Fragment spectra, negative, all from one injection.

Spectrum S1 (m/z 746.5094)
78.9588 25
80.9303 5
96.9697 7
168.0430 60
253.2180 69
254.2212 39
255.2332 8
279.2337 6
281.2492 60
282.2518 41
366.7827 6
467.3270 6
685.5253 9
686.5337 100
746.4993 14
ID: Ion formula C40H74O10P-; adduct and structure open. The selected precursor is its M+1 isotope peak. Estimated probability 0.92.

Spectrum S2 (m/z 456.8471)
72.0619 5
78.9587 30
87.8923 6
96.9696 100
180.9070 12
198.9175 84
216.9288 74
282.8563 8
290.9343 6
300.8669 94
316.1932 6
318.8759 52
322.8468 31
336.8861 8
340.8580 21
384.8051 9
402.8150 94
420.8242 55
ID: Reads as inorganic or metal-containing ion. Estimated probability 0.80.

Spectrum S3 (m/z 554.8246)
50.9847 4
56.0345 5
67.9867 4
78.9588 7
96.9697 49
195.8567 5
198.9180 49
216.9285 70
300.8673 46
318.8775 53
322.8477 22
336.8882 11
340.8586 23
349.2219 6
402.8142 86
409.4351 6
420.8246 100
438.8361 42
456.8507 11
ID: Reads as inorganic or metal-containing ion. Estimated probability 0.80.

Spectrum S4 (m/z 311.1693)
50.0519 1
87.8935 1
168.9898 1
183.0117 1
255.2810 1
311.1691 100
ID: [M-H]- of C17H28O3S; a weak lead is C11-LAS, CCCCCCC(CCCC)c1ccc(S(=O)(=O)O)cc1 or something close to it.

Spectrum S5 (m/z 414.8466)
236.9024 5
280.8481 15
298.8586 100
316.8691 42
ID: Reads as inorganic or metal-containing ion. Estimated probability 0.80.

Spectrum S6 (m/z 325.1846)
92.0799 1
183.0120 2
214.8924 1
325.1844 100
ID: Best ion formula, uncertain: C18H29O3S-. Estimated probability 0.51.
Fragment ions: m/z 325.1844 C18H29O3S- (precursor) | m/z 183.0120 C8H7O3S-
Possible structures for C18H30O3S [M-H]- (probability): 2-dodecylbenzenesulfonic acid, CCCCCCCCCCCCc1ccccc1S(=O)(=O)O (0.26) | other (0.74)

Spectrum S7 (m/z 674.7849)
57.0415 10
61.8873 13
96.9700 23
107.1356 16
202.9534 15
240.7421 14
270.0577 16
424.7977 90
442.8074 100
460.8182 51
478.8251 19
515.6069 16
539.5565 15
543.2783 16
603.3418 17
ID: Reads as inorganic or metal-containing ion. Estimated probability 0.80.

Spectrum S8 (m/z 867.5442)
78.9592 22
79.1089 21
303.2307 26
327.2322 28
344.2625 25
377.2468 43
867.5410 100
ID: Likely the lipid PI O-38:6 (C47H81O12P, [M-H]-). Estimated probability 0.72.
Fragment ions: m/z 867.5410 C47H80O12P- (precursor) | m/z 377.2468 C19H38O5P- | m/z 78.9592 O3P-

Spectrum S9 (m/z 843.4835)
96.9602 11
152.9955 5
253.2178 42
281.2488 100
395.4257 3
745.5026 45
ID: Likely the lipid PI 32:1 (C41H77O13P, [M+Cl]-). This ion alone may not settle the call. Estimated probability 0.89.
Fragment ions: m/z 281.2488 C18H33O2- | m/z 253.2178 C16H29O2-

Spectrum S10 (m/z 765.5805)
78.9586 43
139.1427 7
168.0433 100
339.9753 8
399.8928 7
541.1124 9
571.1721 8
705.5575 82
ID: Likely the lipid SM 34:0;O3 (C39H81N2O7P, [M+HCOO]-). Estimated probability 0.86.
Fragment ions: m/z 705.5575 C38H78N2O7P- (loss of C2H4O2) | m/z 168.0433 C4H11NO4P- | m/z 78.9586 O3P-

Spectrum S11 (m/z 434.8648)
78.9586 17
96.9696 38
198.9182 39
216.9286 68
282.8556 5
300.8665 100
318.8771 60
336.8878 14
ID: Reads as inorganic or metal-containing ion. Estimated probability 0.80.

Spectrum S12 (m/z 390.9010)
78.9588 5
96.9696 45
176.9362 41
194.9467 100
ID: Reads as inorganic or metal-containing ion. Estimated probability 0.80.

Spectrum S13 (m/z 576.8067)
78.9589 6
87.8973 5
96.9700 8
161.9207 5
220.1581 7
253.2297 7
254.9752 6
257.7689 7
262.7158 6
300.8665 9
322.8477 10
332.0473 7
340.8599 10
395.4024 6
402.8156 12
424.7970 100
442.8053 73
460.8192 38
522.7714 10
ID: Reads as inorganic or metal-containing ion. Estimated probability 0.80.

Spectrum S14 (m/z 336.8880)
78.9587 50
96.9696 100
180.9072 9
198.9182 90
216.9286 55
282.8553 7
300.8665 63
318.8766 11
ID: Reads as inorganic or metal-containing ion. Estimated probability 0.80.

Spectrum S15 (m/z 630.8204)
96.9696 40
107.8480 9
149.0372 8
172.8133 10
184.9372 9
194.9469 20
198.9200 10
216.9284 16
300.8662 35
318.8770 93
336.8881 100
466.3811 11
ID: Reads as inorganic or metal-containing ion. Estimated probability 0.80.

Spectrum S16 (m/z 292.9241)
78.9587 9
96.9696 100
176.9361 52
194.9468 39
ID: Reads as inorganic or metal-containing ion. Estimated probability 0.80.

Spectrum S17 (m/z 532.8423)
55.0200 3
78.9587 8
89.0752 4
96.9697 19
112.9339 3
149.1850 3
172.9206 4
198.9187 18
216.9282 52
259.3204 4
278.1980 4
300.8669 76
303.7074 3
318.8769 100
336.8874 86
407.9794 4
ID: Reads as inorganic or metal-containing ion. Estimated probability 0.80.

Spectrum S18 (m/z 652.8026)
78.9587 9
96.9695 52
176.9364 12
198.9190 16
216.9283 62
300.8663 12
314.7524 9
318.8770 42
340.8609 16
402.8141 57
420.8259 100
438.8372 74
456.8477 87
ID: Reads as inorganic or metal-containing ion. Estimated probability 0.80.

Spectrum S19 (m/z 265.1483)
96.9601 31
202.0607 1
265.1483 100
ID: Likely formula C12H26O4S ([M-H]-, ion C12H25O4S-). Class: Organic sulfuric acids and derivatives. Estimated probability 0.82.
Fragment ions: m/z 265.1483 C12H25O4S- (precursor) | m/z 96.9601 HO4S-
Possible structures for C12H26O4S [M-H]- (probability): Dodecyl sulfate, CCCCCCCCCCCCOS(=O)(=O)O (0.30) | other (0.70)

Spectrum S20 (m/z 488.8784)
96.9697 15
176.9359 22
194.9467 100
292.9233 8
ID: Reads as inorganic or metal-containing ion. Estimated probability 0.80.

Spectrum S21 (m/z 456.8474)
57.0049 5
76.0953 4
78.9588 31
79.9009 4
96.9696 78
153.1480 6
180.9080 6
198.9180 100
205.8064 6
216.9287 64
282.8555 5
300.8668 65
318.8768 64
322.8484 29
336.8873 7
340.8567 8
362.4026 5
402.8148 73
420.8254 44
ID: Reads as inorganic or metal-containing ion. Estimated probability 0.80.

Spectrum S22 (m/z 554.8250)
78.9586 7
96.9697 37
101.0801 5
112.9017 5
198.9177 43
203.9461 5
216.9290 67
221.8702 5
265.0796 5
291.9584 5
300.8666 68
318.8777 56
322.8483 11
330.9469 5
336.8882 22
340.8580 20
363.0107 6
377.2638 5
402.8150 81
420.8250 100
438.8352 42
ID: Reads as inorganic or metal-containing ion. Estimated probability 0.80.

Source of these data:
Organism or sample type: Homo sapiens
MS platform: Thermo Q Exactive Orbitrap
Study design: Lipidomics of LNCaP AI prostate cancer cells, with THEM6 knockout clones studied against control cells. Runs are labelled T0, T1 and T7 across three independent experiments, and in positive and negative polarity.
Sample: material: LNCaP AI cells; strain: LNCaP AI; extract: butanol-methanol (1:1); method: negative polarity, reversed-phase C18; chromatography: Reversed phase; Acquity CSH C18 (100 x 2.1mm, 1.7um)
Project: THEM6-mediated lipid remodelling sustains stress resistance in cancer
